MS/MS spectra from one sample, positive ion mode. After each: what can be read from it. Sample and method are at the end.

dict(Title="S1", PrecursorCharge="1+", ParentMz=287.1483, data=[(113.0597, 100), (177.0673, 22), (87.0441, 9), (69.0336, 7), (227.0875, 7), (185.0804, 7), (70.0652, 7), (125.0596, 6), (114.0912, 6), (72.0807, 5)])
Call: Ion C14H23O6+, likely [M+H]+ of C14H22O6; structure open. A better scan would help confirm this. Confidence 0.73. RT = 35 s.
Candidates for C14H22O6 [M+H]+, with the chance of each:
  C=C(C)C(=O)OCCOCCOCCOC(=O)C(=C)C: 0.32
  something else: 0.68
Peaks:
  69.0336 C4H5O+
  87.0441 C4H7O2+
  113.0597 C6H9O2+
  125.0596 C7H9O2+
  185.0804 C9H13O4+

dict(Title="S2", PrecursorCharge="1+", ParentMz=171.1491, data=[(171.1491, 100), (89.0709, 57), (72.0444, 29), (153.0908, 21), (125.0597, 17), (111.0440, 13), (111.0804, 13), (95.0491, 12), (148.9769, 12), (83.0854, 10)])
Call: Ion C9H19N2O+, likely [M+H]+ of C9H18N2O; structure open. Confidence 0.84. RT = 35 s.
Peaks:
  72.0444 C3H6NO+ loss of C6H13N
  83.0854 C6H11+ loss of C3H8N2O
  89.0709 C3H9N2O+ loss of C6H10
  111.0804 C7H11O+ loss of C2H8N2
  171.1491 precursor

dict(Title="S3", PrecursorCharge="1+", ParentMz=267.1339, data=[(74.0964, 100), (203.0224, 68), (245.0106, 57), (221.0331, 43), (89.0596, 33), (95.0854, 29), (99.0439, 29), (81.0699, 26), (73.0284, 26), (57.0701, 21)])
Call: Small ions: 99.0439 C5H7O2+, 95.0854 C7H11+, 89.0596 C4H9O2+, 81.0699 C6H9+, 74.0964 C4H12N+, 73.0284 C3H5O2+, 57.0701 C4H9+. Often a marker: 89.0596 (polyethylene glycol unit); isomers are possible. RT = 36 s

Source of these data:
MS platform: Q Exactive
Preparation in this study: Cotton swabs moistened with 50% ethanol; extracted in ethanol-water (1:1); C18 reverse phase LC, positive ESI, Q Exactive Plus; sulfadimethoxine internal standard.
Run type: pooled QC
Method: C18 positive ESI Q Exactive Plus
Dataset: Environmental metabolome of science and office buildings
